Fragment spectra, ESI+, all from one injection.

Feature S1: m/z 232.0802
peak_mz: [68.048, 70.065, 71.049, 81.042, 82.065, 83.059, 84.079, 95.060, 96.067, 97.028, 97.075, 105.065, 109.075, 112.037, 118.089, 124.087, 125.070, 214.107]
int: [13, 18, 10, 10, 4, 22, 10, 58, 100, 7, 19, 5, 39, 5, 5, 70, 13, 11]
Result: Small ions: 84.079 C5H10N+, 70.065 C4H8N+. Possible markers: 70.065 (proline immonium). RT = 6.3 min

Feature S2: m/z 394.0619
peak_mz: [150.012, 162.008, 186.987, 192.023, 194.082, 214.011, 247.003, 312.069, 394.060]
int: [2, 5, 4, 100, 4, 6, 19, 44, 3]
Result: Tentative formulas, best first: C12H17N3O10P+ (score 0.19, explains 96%). RT = 6.3 min

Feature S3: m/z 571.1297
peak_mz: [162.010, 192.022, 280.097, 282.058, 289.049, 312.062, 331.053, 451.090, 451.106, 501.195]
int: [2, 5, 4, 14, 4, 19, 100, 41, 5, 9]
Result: Tentative formulas, best first: C28H24N2NaO10+ (score 0.17, explains 92%). RT = 6.3 min

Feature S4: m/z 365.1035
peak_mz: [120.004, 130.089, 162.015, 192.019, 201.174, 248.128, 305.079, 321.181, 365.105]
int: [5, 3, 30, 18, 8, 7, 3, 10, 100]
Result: Ion C12H22NaO11+, likely [M+Na]+ of C12H22O11; structure open. A better scan would help confirm this. Confidence 0.81. RT = 6.3 min.
Annotated peaks: 305.079 = C10H18NaO9+ loss of C2H4O2; 365.105 = C12H22NaO11+ precursor

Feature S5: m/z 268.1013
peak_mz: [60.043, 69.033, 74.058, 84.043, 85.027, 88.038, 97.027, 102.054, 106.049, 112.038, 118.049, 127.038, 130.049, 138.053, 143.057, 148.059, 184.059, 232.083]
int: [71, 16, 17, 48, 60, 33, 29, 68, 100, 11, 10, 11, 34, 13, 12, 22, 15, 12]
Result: [M+H]+ of C9H17NO8; best candidate, uncertain: O=C(O)C(CO)NC1OC(CO)C(O)C(O)C1O. Confidence 0.59. RT = 6.3 min.
Chance of each structure for C9H17NO8 [M+H]+: O=C(O)C(CO)NC1OC(CO)C(O)C(O)C1O, p=0.59; O-(alpha-mannosyl)-serine, NC(COC1OC(CO)C(O)C(O)C1O)C(=O)O, p=0.06; N-(1-Deoxy-1-fructosyl)serine, O=C(O)C(CO)NCC1(O)OC(CO)C(O)C1O, p=0.03; something else, p=0.32
Annotated peaks: 60.043 = C2H6NO+; 69.033 = C4H5O+; 74.058 = C3H8NO+; 84.043 = C4H6NO+; 85.027 = C4H5O2+; 88.038 = C3H6NO2+; 97.027 = C5H5O2+; 102.054 = C4H8NO2+; 106.049 = C3H8NO3+; 112.038 = C5H6NO2+; 118.049 = C4H8NO3+; 127.038 = C6H7O3+; 130.049 = C5H8NO3+; 138.053 = C7H8NO2+; 148.059 = C5H10NO4+; 184.059 = C8H10NO4+ loss of CH8O4

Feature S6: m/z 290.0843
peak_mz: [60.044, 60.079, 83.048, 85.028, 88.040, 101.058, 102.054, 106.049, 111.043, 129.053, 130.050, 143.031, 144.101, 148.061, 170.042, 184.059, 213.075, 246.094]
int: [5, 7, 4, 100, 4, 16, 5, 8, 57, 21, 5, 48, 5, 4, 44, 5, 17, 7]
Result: [M+Na]+ of C9H17NO8; best candidate, uncertain: O=C(O)C(CO)NC1OC(CO)C(O)C(O)C1O. Another ion of the same compound would help confirm this. Confidence 0.52. RT = 6.3 min.
Annotated peaks: 60.044 = C2H6NO+; 60.079 = C3H10N+; 85.028 = C4H5O2+; 101.058 = C5H9O2+; 102.054 = C4H8NO2+; 106.049 = C3H8NO3+; 111.043 = C6H7O2+; 130.050 = C5H8NO3+; 144.101 = C7H14NO2+; 246.094 = C8H17NNaO6+ loss of CO2

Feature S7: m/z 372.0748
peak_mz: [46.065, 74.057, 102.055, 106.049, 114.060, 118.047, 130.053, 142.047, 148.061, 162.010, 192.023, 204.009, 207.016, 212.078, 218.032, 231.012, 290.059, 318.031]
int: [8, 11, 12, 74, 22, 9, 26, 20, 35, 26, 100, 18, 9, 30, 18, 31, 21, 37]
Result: Small ions: 106.049 C3H8NO3+, 102.055 C4H8NO2+, 46.065 C2H8N+. RT = 6.3 min

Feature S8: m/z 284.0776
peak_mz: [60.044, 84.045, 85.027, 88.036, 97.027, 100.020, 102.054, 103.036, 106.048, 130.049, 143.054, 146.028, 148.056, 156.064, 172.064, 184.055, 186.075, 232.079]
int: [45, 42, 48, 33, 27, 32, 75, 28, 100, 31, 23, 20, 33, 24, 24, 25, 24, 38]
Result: Small ions: 106.048 C3H8NO3+, 102.054 C4H8NO2+, 84.045 C4H6NO+, 60.044 C2H6NO+. Possible markers: 84.045 (glutamate or glutamine fragment). RT = 6.3 min

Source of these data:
Preparation in this study: UPLC-QTOF-MS of vinegar, positive mode.
Study design: Metabolites in vinegar were profiled by UPLC-QTOF-MS.
Run type: pooled QC
Method: positive mode UPLC-QTOF
Project: Analysis of metabolites in vinegar using UPLC-Qtof-MS
Tags: vinegar
Repository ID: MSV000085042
